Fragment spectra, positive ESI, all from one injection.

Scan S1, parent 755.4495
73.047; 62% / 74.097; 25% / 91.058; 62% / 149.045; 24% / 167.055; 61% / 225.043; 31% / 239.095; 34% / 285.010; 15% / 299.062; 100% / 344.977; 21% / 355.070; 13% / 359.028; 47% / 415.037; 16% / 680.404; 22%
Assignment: By mass alone: 149.045 C5H9O5+, 74.097 C4H12N+. No formula scored well. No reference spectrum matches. Elutes at 11.3 min.

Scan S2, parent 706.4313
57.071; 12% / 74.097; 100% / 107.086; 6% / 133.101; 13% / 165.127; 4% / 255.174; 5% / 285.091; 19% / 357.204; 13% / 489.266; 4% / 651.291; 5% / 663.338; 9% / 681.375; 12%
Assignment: By mass alone: 107.086 C8H11+, 74.097 C4H12N+. No formula scored well. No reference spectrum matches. Elutes at 10.5 min.

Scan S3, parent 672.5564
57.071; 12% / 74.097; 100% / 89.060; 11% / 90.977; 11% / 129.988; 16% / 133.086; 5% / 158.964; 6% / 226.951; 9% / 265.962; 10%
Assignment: By mass alone: 89.060 C4H9O2+, 74.097 C4H12N+. Tentative formulas, best first: C42H74NO5+ 0.43. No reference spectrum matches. Elutes at 10.9 min.

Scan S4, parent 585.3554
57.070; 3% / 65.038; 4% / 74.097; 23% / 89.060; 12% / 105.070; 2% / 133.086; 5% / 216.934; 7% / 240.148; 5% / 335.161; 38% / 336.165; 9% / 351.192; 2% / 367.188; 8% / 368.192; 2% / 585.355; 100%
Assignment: By mass alone: 105.070 C8H9+, 89.060 C4H9O2+, 74.097 C4H12N+, 57.070 C4H9+. Often a marker: 89.060 (polyethylene glycol unit); isomers are possible. No formula scored well. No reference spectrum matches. Elutes at 10.3 min.

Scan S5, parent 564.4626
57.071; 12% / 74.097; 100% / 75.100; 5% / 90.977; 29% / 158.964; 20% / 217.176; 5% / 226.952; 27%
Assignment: By mass alone: 74.097 C4H12N+. Tentative formulas, best first: C34H62NO5+ 0.24. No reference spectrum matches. Elutes at 10.9 min.

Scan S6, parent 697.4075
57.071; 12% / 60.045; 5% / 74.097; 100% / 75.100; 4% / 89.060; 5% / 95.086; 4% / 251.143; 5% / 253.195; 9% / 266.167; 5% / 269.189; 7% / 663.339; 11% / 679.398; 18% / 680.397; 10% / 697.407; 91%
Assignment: Neutral losses: H2O to 679.398. By mass alone: 74.097 C4H12N+. Tentative formulas, best first: C39H57N2O9+ 0.19. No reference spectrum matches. Elutes at 10.5 min.

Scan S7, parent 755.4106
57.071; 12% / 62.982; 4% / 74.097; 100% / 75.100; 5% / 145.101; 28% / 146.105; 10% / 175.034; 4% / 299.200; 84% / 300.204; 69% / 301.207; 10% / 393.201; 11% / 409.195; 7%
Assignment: By mass alone: 145.101 C11H13+, 74.097 C4H12N+. No formula scored well. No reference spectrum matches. Elutes at 10.4 min.

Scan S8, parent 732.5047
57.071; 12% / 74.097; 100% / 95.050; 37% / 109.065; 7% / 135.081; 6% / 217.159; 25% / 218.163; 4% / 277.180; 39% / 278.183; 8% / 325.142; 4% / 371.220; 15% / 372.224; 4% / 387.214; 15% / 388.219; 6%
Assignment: By mass alone: 135.081 C9H11O+, 109.065 C7H9O+, 95.050 C6H7O+. No formula scored well. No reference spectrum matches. Elutes at 10.2 min.

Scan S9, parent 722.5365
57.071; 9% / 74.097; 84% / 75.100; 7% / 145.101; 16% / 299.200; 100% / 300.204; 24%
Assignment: By mass alone: 145.101 C11H13+, 74.097 C4H12N+. No formula scored well. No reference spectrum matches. Elutes at 10.8 min.

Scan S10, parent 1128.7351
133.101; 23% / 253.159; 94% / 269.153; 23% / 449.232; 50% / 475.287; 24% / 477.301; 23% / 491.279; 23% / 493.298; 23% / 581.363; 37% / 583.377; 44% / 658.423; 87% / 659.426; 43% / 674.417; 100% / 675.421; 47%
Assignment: No formula scored well. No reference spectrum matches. Elutes at 10.9 min.

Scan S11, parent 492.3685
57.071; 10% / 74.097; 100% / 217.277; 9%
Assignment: Ion formula probably C29H50NO5+. Elutes at 10.3 min.
Peaks: 57.071 = C4H9+; 74.097 = C4H12N+

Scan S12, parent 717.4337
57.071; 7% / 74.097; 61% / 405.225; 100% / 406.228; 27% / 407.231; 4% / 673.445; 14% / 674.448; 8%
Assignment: Neutral losses: CO2 to 673.445. By mass alone: 74.097 C4H12N+. No formula scored well. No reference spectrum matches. Elutes at 10.5 min.

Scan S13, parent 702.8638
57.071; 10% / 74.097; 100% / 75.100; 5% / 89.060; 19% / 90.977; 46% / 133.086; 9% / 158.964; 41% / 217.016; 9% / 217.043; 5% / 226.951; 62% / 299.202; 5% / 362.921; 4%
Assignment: By mass alone: 89.060 C4H9O2+, 74.097 C4H12N+. Often a marker: 89.060 (polyethylene glycol unit); isomers are possible. No formula scored well. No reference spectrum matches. Elutes at 10.9 min.

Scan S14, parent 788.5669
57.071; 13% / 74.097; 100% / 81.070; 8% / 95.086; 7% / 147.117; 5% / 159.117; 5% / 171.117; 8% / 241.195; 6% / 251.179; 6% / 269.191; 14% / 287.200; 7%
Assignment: By mass alone: 171.117 C13H15+, 95.086 C7H11+, 81.070 C6H9+, 74.097 C4H12N+. No formula scored well. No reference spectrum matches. Elutes at 10.8 min.

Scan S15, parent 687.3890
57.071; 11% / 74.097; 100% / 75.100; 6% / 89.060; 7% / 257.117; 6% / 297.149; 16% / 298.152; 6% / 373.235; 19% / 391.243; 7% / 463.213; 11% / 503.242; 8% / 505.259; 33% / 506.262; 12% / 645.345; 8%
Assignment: By mass alone: 89.060 C4H9O2+, 74.097 C4H12N+. No formula scored well. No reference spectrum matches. Elutes at 10.5 min.

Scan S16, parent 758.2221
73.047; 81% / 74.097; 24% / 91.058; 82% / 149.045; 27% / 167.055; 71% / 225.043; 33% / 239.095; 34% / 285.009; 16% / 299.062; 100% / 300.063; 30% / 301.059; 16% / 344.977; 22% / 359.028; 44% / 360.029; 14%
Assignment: Likely siloxane background ion. Elutes at 11.2 min.

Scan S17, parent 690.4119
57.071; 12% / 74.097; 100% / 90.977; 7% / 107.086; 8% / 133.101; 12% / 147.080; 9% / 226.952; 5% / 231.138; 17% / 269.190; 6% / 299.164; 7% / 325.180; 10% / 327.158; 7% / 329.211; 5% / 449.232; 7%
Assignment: By mass alone: 147.080 C10H11O+, 107.086 C8H11+, 74.097 C4H12N+. No formula scored well. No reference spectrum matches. Elutes at 10.2 min.

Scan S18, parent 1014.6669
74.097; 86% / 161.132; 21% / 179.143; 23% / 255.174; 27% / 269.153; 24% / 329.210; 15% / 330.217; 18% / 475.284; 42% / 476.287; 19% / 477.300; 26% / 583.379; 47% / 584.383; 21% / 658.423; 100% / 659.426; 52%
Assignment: By mass alone: 161.132 C12H17+, 74.097 C4H12N+. No formula scored well. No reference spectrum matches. Elutes at 11.2 min.

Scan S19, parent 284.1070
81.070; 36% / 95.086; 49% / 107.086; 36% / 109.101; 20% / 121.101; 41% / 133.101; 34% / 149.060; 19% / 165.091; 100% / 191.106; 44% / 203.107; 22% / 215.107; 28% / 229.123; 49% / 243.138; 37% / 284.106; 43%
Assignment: By mass alone: 109.101 C8H13+, 107.086 C8H11+, 95.086 C7H11+, 81.070 C6H9+. No formula scored well. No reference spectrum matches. Elutes at 10.2 min.

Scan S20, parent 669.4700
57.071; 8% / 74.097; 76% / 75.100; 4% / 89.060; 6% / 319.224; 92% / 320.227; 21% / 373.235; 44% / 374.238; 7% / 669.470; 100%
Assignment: Ion formula probably C39H66NaO7+. The call may need more than this one scan. Elutes at 10.8 min.
Peaks: 57.071 = C4H9+; 319.224 = C18H32NaO3+; 373.235 = C21H34NaO4+; 669.470 = C39H66NaO7+ precursor

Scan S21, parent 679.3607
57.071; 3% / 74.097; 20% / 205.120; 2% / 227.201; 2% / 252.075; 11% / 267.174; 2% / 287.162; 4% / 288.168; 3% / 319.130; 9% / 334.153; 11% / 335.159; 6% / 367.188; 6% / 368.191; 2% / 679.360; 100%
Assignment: By mass alone: 74.097 C4H12N+. No formula scored well. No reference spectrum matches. Elutes at 10.2 min.

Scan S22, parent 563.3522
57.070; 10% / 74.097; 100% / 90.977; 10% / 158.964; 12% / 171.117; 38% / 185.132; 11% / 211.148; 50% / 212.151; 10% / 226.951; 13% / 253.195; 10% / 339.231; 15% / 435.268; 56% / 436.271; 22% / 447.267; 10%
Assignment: By mass alone: 171.117 C13H15+, 74.097 C4H12N+, 57.070 C4H9+. No formula scored well. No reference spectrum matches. Elutes at 10.5 min.

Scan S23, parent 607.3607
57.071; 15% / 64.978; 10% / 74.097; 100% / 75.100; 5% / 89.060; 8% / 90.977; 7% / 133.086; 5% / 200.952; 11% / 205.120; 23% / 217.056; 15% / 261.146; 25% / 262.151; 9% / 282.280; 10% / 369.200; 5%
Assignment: By mass alone: 89.060 C4H9O2+, 74.097 C4H12N+. No formula scored well. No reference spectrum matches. Elutes at 10.3 min.

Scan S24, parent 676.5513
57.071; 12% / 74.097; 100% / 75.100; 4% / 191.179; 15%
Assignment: Tentative formulas, best first: C41H74NO6+ 0.80. If C41H74NO6+: fragments: 191.179 C14H23+, 57.071 C4H9+. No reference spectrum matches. Elutes at 11.1 min.

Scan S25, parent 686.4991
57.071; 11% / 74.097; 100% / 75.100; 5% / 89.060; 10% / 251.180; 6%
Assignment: Tentative formulas, best first: C41H68NO7+ 0.75. Top candidate: [M+H]+ of C41H67NO7. If C41H68NO7+: fragments: 251.180 C19H23+, 74.097 C4H12N+, 57.071 C4H9+. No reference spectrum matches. Elutes at 10.8 min.

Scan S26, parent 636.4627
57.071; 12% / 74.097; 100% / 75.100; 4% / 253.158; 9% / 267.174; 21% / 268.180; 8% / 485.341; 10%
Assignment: Ion formula probably C40H62NO5+. This ion alone may not settle the call. Elutes at 10.3 min.
Peaks: 57.071 = C4H9+; 253.158 = C18H21O+; 267.174 = C19H23O+

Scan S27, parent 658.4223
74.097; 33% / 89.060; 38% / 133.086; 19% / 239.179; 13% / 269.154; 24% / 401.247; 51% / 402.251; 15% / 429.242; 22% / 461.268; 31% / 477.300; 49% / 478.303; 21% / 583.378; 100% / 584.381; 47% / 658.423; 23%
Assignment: By mass alone: 89.060 C4H9O2+, 74.097 C4H12N+. Often a marker: 89.060 (polyethylene glycol unit); isomers are possible. No formula scored well. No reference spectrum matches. Elutes at 11.2 min.

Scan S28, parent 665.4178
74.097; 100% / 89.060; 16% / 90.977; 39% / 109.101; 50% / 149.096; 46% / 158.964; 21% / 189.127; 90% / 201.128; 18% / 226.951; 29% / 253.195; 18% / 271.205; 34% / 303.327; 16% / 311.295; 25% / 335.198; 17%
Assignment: By mass alone: 149.096 C10H13O+, 109.101 C8H13+, 89.060 C4H9O2+, 74.097 C4H12N+. Often a marker: 89.060 (polyethylene glycol unit); isomers are possible. No formula scored well. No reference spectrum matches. Elutes at 11.2 min.

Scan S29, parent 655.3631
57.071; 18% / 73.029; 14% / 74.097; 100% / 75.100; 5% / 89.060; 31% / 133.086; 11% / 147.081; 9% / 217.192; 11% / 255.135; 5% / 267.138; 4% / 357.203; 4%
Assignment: By mass alone: 89.060 C4H9O2+, 74.097 C4H12N+, 73.029 C3H5O2+. Often a marker: 89.060 (polyethylene glycol unit); isomers are possible. No formula scored well. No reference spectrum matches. Elutes at 10.4 min.

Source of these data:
Source given for the study: environmental samples
Mass spectrometer: Q Exactive HF
Preparation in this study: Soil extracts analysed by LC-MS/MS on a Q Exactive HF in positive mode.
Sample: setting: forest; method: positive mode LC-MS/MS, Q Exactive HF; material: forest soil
Project: Tuebingen Forest Soil Meta-Metabolome
